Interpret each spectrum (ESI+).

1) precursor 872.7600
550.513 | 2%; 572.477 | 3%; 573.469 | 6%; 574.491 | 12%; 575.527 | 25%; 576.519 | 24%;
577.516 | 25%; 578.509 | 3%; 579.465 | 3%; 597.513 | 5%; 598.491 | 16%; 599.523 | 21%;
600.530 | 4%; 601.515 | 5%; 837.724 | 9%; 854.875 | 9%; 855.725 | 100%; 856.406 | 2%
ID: Ion formula probably C55H100NO6+. The selected precursor is its M+2 isotope peak. Retention 26.8 min.

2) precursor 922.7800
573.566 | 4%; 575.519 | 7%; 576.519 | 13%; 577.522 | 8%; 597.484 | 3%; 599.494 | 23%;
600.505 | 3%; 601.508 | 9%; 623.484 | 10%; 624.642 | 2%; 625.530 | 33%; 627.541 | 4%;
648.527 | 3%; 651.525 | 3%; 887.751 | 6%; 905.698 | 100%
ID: Ion formula C59H104NO6+; adduct and structure open. Much of the strong signal is not assigned to this ion. Retention 26.8 min.

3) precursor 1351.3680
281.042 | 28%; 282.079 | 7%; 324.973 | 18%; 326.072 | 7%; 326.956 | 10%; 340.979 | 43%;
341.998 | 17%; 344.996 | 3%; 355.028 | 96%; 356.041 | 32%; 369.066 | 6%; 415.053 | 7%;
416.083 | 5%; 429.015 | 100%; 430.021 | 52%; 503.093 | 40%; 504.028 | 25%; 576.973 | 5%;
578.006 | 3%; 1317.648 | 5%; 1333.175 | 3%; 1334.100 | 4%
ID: Reads as siloxane background ion. This scan alone may not settle the call. Retention 26.2 min.

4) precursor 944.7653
269.233 | 3%; 287.173 | 3%; 311.183 | 2%; 337.226 | 15%; 597.441 | 6%; 599.434 | 46% (C40H57NO3+•);
601.459 | 2%; 621.435 | 3%; 623.429 | 100% (C39H59O6+); 625.453 | 7%; 647.423 | 18%; 649.538 | 2%;
909.632 | 4%; 927.646 | 52%
ID: Ion formula probably C61H102NO6+. Retention 26.3 min.

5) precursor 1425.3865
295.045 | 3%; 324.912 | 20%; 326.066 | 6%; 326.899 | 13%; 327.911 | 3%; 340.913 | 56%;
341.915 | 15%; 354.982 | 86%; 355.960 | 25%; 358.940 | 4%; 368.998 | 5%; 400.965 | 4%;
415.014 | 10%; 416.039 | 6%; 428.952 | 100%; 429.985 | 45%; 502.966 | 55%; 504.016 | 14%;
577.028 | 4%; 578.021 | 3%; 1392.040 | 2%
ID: Reads as siloxane background ion. This scan alone may not settle the call. Retention 26.5 min.

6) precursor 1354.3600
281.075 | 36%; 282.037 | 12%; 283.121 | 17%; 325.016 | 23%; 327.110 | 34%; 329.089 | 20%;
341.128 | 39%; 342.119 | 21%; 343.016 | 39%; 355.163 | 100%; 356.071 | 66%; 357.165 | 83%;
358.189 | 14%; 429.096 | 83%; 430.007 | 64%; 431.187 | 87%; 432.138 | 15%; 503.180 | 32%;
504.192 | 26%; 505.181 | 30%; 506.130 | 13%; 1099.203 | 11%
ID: Reads as siloxane background ion. This scan alone may not settle the call. Retention 26.3 min.

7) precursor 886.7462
95.085 | 8% (C7H11+); 97.100 | 2%; 109.101 | 7% (C8H13+); 121.101 | 4%; 123.116 | 6% (C9H15+); 133.101 | 3%;
135.116 | 4%; 149.132 | 3%; 184.073 | 3%; 217.195 | 2%; 239.236 | 5% (C16H31O+); 263.236 | 4% (C18H31O+);
265.252 | 2%; 313.273 | 6% (C19H37O3+); 575.502 | 100% (C37H67O4+); 577.518 | 25% (C37H69O4+); 868.624 | 3%
ID: C55H100NO7+; most likely C55H96O7 as [M+NH4]+. No structure assigned. Likely class: Glycerolipids. Retention 26.2 min.

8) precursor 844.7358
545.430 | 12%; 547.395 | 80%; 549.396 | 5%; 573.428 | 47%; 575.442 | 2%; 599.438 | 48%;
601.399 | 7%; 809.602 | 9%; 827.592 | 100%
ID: Ion formula C53H98NO6+; adduct and structure open. This scan alone may not settle the call. Much of the strong signal is not assigned to this ion. Retention 26.5 min.

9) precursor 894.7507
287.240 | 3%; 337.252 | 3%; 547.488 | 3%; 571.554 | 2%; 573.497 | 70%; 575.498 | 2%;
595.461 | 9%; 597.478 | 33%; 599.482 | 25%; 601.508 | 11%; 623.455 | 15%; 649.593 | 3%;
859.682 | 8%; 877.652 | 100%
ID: Ion formula C57H100NO6+; adduct and structure open. Retention 26.4 min.

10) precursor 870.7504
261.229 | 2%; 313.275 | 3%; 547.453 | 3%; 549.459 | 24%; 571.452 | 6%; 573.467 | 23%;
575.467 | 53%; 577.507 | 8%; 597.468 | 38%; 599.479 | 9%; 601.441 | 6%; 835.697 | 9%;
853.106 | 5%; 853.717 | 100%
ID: Ion formula C55H100NO6+; adduct and structure open. This scan alone may not settle the call. Retention 26.8 min.

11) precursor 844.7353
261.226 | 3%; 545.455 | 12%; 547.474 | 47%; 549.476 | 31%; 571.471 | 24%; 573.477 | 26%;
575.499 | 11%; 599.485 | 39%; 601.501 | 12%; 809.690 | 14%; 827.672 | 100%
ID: Ion formula C53H98NO6+; adduct and structure open. Retention 26.6 min.

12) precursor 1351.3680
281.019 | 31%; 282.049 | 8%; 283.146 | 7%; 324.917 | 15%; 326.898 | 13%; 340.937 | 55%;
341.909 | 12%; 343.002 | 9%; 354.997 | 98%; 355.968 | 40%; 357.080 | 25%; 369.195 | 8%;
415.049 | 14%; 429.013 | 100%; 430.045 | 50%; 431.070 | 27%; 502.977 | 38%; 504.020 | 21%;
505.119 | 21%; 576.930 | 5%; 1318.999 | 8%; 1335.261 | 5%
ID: Reads as siloxane background ion. This scan alone may not settle the call. Retention 26.2 min.

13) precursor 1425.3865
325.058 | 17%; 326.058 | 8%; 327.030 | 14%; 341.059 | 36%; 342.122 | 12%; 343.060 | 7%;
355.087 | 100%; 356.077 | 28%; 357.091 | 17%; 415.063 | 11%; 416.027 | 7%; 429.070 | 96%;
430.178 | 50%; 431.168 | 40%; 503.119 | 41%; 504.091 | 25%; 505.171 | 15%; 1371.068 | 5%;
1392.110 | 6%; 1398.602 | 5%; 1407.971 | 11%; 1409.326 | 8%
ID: Reads as siloxane background ion. This scan alone may not settle the call. Retention 26.6 min.

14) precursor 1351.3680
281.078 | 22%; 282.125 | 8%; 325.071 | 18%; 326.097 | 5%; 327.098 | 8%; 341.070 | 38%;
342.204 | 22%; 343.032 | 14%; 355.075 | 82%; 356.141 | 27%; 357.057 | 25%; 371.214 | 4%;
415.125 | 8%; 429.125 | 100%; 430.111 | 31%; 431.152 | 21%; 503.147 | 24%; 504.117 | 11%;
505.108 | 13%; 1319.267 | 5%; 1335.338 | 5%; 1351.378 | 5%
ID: Reads as siloxane background ion. This scan alone may not settle the call. Retention 26.3 min.

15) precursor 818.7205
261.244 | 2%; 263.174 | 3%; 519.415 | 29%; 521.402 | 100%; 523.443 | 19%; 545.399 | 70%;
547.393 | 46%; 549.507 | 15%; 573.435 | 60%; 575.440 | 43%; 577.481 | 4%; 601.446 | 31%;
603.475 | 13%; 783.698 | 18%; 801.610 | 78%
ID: Ion formula C51H96NO6+; adduct and structure open. This scan alone may not settle the call. Much of the strong signal is not assigned to this ion. Retention 26.6 min.

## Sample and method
Sample origin: Homo sapiens
Instrument: LTQ Velos ETD
Sample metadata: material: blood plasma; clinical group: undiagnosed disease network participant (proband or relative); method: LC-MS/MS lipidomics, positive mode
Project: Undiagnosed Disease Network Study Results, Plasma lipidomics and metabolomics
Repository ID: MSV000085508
